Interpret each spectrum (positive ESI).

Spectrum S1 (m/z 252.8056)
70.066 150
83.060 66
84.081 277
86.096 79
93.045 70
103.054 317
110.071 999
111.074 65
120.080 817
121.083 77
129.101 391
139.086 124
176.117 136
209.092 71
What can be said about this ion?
No annotation. Retention 194 s.

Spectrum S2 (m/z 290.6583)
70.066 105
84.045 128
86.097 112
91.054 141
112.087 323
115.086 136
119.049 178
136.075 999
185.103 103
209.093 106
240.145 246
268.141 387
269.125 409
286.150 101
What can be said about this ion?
Fragments with one fitting formula: 86.097 C5H12N+, 84.045 C4H6NO+. Retention 151 s.

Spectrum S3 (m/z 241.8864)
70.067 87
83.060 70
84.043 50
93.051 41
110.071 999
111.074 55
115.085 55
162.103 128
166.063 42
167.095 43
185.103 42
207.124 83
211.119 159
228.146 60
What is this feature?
Not annotated. Retention 167 s.

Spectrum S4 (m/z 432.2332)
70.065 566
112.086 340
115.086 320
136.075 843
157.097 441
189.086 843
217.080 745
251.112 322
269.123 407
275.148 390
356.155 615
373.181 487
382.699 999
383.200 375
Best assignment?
Fragments with one fitting formula: 115.086 C5H11N2O+, 70.065 C4H8N+. Retention 204 s.

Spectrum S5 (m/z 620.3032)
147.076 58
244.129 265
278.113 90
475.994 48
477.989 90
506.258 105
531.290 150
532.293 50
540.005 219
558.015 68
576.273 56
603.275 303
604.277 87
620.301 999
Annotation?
Likely formula C26H43N7O9 ([M+Na]+, ion C26H43N7NaO9+). Likely class: Polypeptides. Another ion of the same compound would help confirm this. Retention 180 s.
Fragment ions: 620.301: precursor; 603.275: C26H40N6NaO9+ loss of NH3; 147.076: C5H11N2O3+

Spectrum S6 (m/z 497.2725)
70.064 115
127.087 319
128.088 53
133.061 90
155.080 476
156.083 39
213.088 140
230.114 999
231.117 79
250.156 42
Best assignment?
Tentatively CCC(C)C(NC(=O)C1CCCN1C(=O)CN)C(=O)N1CCCC1C(=O)NC(CC(N)=O)C(=O)O or a related isomer (C22H36N6O7, [M+H]+). Likely class: Polypeptides. Retention 137 s.
Fragment ions: 213.088: C10H9N6+; 155.080: C7H11N2O2+; 133.061: C4H9N2O3+; 127.087: C6H11N2O+; 70.064: C4H8N+
Chance of each structure for C22H36N6O7 [M+H]+: CCC(C)C(NC(=O)C1CCCN1C(=O)CN)C(=O)N1CCCC1C(=O)NC(CC(N)=O)C(=O)O 0.30; CC(C)CC(NC(=O)C1CCCN1C(=O)CN)C(=O)N1CCCC1C(=O)NC(CC(N)=O)C(=O)O (in silico) 0.10; not listed 0.60

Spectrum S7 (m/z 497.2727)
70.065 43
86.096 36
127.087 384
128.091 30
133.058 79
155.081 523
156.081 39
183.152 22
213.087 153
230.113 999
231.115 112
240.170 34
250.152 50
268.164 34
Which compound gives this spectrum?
Tentatively CCC(C)C(NC(=O)C1CCCN1C(=O)CN)C(=O)N1CCCC1C(=O)NC(CC(N)=O)C(=O)O or a related isomer (C22H36N6O7, [M+H]+). Likely class: Polypeptides. Retention 138 s.
Fragment ions: 230.113: C9H16N3O4+; 155.081: C7H11N2O2+; 127.087: C6H11N2O+; 70.065: C4H8N+
Chance of each structure for C22H36N6O7 [M+H]+: CCC(C)C(NC(=O)C1CCCN1C(=O)CN)C(=O)N1CCCC1C(=O)NC(CC(N)=O)C(=O)O 0.30; CC(C)CC(NC(=O)C1CCCN1C(=O)CN)C(=O)N1CCCC1C(=O)NC(CC(N)=O)C(=O)O (in silico) 0.10; not listed 0.60

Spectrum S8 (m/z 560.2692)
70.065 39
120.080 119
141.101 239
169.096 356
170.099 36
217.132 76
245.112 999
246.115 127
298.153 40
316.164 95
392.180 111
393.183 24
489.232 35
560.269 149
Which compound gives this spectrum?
Likely CC(N)C(=O)N1CCCC1C(=O)NC(Cc1ccccc1)C(=O)N1CCCC1C(=O)NC(CCC(=O)O)C(=O)O or a close isomer (C27H37N5O8, [M+H]+). Likely class: Polypeptides. Retention 205 s.
Fragment ions: 560.269: precursor; 392.180: C19H26N3O6+; 316.164: C17H22N3O3+; 245.112: C10H17N2O5+; 217.132: C13H17N2O+; 169.096: C8H13N2O2+; 141.101: C7H13N2O+; 120.080: C8H10N+
Chance of each structure for C27H37N5O8 [M+H]+: CC(N)C(=O)N1CCCC1C(=O)NC(Cc1ccccc1)C(=O)N1CCCC1C(=O)NC(CCC(=O)O)C(=O)O 0.78; not listed 0.22

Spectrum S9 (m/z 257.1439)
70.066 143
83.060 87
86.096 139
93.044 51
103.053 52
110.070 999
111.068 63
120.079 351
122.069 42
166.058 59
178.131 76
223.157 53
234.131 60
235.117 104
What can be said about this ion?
Fragments with one fitting formula: 110.070 C5H8N3+, 93.044 C5H5N2+, 86.096 C5H12N+, 83.060 C4H7N2+. Retention 200 s.

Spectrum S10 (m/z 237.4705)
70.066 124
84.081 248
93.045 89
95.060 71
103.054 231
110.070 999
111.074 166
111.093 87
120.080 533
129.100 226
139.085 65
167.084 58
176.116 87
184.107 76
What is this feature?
Not annotated. Retention 194 s.

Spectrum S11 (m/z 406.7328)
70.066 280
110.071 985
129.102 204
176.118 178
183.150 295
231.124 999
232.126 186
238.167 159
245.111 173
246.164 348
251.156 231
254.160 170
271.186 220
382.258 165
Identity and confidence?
No confident match or formula. Retention 175 s.

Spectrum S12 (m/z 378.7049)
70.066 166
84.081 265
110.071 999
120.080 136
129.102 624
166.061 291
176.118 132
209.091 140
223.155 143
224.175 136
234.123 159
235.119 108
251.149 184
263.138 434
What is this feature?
Fragments with one fitting formula: 120.080 C8H10N+, 84.081 C5H10N+, 70.066 C4H8N+. Retention 194 s.

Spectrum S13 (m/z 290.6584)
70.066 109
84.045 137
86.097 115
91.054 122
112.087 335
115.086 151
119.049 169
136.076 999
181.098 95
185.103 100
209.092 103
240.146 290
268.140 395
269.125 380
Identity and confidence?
Fragments with one fitting formula: 86.097 C5H12N+, 84.045 C4H6NO+, 70.066 C4H8N+. Retention 155 s.

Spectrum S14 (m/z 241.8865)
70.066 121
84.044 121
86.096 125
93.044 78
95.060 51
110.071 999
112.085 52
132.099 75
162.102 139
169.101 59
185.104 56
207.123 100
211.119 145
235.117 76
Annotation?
Not annotated. Retention 175 s.

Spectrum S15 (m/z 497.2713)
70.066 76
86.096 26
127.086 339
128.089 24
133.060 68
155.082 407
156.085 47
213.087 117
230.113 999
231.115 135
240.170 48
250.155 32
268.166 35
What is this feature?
Tentatively CCC(C)C(NC(=O)C1CCCN1C(=O)CN)C(=O)N1CCCC1C(=O)NC(CC(N)=O)C(=O)O or a related isomer (C22H36N6O7, [M+H]+). Likely class: Polypeptides. Retention 140 s.
Fragment ions: 240.170: C12H22N3O2+; 230.113: C9H16N3O4+; 155.082: C7H11N2O2+; 133.060: C4H9N2O3+; 127.086: C6H11N2O+; 70.066: C4H8N+
Chance of each structure for C22H36N6O7 [M+H]+: CCC(C)C(NC(=O)C1CCCN1C(=O)CN)C(=O)N1CCCC1C(=O)NC(CC(N)=O)C(=O)O 0.30; CC(C)CC(NC(=O)C1CCCN1C(=O)CN)C(=O)N1CCCC1C(=O)NC(CC(N)=O)C(=O)O (in silico) 0.10; not listed 0.60

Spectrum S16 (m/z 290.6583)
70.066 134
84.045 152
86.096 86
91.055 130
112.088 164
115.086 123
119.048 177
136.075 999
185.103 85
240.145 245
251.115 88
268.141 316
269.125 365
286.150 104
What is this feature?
Fragments with one fitting formula: 86.096 C5H12N+, 84.045 C4H6NO+, 70.066 C4H8N+. Retention 150 s.

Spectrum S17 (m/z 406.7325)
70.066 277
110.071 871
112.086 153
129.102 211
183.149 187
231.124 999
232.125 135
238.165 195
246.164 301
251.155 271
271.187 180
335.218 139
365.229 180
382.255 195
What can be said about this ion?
Fragments with one fitting formula: 70.066 C4H8N+. Retention 181 s.

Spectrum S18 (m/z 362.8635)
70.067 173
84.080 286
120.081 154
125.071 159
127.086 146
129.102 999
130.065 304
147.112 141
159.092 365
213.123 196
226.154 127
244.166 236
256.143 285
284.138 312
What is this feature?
Fragments with one fitting formula: 147.112 C6H15N2O2+, 130.065 C9H8N+, 125.071 C6H9N2O+, 120.081 C8H10N+, 84.080 C5H10N+. Retention 188 s.

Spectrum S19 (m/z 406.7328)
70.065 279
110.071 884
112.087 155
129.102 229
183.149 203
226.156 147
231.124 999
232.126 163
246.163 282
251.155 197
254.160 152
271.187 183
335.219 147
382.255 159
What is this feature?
Fragments with one fitting formula: 70.065 C4H8N+. Retention 182 s.

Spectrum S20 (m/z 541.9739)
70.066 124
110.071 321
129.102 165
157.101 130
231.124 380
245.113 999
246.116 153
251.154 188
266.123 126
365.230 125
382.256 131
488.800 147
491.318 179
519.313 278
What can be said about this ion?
Fragments with one fitting formula: 157.101 C12H13+. Retention 183 s.

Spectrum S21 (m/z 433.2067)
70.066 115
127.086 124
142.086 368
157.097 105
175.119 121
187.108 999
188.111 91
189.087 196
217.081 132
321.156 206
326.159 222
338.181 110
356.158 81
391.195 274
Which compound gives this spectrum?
Losses from the precursor: C2H2O to 391.195. Fragments with one fitting formula: 70.066 C4H8N+. Tentative formulas, best first: C21H29N4O6+ (score 0.09, explains 90%). Retention 171 s.

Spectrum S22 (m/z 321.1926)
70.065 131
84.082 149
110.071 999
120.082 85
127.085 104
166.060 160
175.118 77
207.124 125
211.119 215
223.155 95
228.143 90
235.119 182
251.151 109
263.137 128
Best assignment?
Best ion formula, uncertain: C16H25N4O3+. A better scan would help confirm this. Retention 171 s.
Fragment ions: 263.137: C14H19N2O3+ loss of C2H6N2; 235.119: C11H15N4O2+ loss of C5H10O; 223.155: C11H19N4O+ loss of C5H6O2; 211.119: C9H15N4O2+; 207.124: C10H15N4O+; 175.118: C6H15N4O2+; 166.060: C7H8N3O2+; 120.082: C8H10N+; 110.071: C5H8N3+; 70.065: C4H8N+
Chance of each structure for C16H24N4O3 [M+H]+: CN=C(N)NCCCCNC(=O)C=Cc1ccc(O)c(OC)c1 (in silico) 0.13; not listed 0.87

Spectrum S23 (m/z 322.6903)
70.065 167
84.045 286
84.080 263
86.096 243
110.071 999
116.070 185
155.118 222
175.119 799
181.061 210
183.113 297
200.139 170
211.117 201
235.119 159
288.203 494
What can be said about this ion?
Fragments with one fitting formula: 116.070 C5H10NO2+, 86.096 C5H12N+, 84.080 C5H10N+, 84.045 C4H6NO+, 70.065 C4H8N+. Retention 173 s.

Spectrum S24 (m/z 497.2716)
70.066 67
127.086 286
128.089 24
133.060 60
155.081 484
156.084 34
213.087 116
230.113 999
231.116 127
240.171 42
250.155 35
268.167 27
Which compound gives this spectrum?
Tentatively CCC(C)C(NC(=O)C1CCCN1C(=O)CN)C(=O)N1CCCC1C(=O)NC(CC(N)=O)C(=O)O or a related isomer (C22H36N6O7, [M+H]+). Likely class: Polypeptides. Retention 142 s.
Fragment ions: 240.171: C12H22N3O2+; 230.113: C9H16N3O4+; 155.081: C7H11N2O2+; 133.060: C4H9N2O3+; 127.086: C6H11N2O+; 70.066: C4H8N+
Chance of each structure for C22H36N6O7 [M+H]+: CCC(C)C(NC(=O)C1CCCN1C(=O)CN)C(=O)N1CCCC1C(=O)NC(CC(N)=O)C(=O)O 0.30; CC(C)CC(NC(=O)C1CCCN1C(=O)CN)C(=O)N1CCCC1C(=O)NC(CC(N)=O)C(=O)O (in silico) 0.10; not listed 0.60

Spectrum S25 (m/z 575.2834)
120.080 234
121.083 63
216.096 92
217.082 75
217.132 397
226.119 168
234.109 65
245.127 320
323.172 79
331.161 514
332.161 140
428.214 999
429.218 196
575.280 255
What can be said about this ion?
Likely NC(=O)CCC(NC(=O)C1CCCN1C(=O)C1CCCN1C(=O)C(N)Cc1ccccc1)C(=O)NC(CO)C(=O)O or a close isomer (C27H38N6O8, [M+H]+). Likely class: Polypeptides. Retention 165 s.
Fragment ions: 575.280: precursor; 332.161: C17H22N3O4+; 331.161: C13H23N4O6+; 245.127: C14H17N2O2+; 226.119: C10H16N3O3+; 217.132: C13H17N2O+; 216.096: C8H14N3O4+; 120.080: C8H10N+
Chance of each structure for C27H38N6O8 [M+H]+: NC(=O)CCC(NC(=O)C1CCCN1C(=O)C1CCCN1C(=O)C(N)Cc1ccccc1)C(=O)NC(CO)C(=O)O 0.76; not listed 0.24

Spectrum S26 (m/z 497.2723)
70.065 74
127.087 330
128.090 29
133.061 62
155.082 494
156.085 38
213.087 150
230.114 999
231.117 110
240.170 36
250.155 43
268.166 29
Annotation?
Tentatively CCC(C)C(NC(=O)C1CCCN1C(=O)CN)C(=O)N1CCCC1C(=O)NC(CC(N)=O)C(=O)O or a related isomer (C22H36N6O7, [M+H]+). Likely class: Polypeptides. Retention 145 s.
Fragment ions: 230.114: C9H16N3O4+; 155.082: C7H11N2O2+; 133.061: C4H9N2O3+; 127.087: C6H11N2O+; 70.065: C4H8N+
Chance of each structure for C22H36N6O7 [M+H]+: CCC(C)C(NC(=O)C1CCCN1C(=O)CN)C(=O)N1CCCC1C(=O)NC(CC(N)=O)C(=O)O 0.30; CC(C)CC(NC(=O)C1CCCN1C(=O)CN)C(=O)N1CCCC1C(=O)NC(CC(N)=O)C(=O)O (in silico) 0.10; not listed 0.60

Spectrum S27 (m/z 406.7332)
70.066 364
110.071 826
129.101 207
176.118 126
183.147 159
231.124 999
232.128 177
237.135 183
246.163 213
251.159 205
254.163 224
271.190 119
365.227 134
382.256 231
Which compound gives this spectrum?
Fragments with one fitting formula: 70.066 C4H8N+. Retention 172 s.

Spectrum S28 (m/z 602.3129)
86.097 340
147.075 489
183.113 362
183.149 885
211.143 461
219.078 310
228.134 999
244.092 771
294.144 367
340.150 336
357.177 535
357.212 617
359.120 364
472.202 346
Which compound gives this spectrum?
Likely formula C25H43N7O10 ([M+H]+, ion C25H44N7O10+). A better scan would help confirm this. Retention 194 s.
Fragment ions: 472.202: C19H30N5O9+; 340.150: C15H22N3O6+; 228.134: C10H18N3O3+; 219.078: C14H9N3+•; 211.143: C11H19N2O2+; 183.149: C10H19N2O+; 183.113: C9H15N2O2+; 147.075: C5H11N2O3+; 86.097: C5H12N+

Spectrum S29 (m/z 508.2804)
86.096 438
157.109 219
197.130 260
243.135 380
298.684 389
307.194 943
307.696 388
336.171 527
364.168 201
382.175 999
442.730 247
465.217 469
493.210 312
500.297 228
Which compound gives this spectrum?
Fragments with one fitting formula: 86.096 C5H12N+. Tentative formulas, best first: C27H43NO6P+ (score 0.16, explains 66%). Retention 168 s.

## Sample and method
Source given for the study: food metagenome
Acquired on: maXis
Sample metadata: extract: ethanol; material: food and beverage; method: C18 RP-UHPLC, Bruker maXis Impact Q-TOF, positive mode LC-MS/MS
Study: Global Foodomics dataset 3500
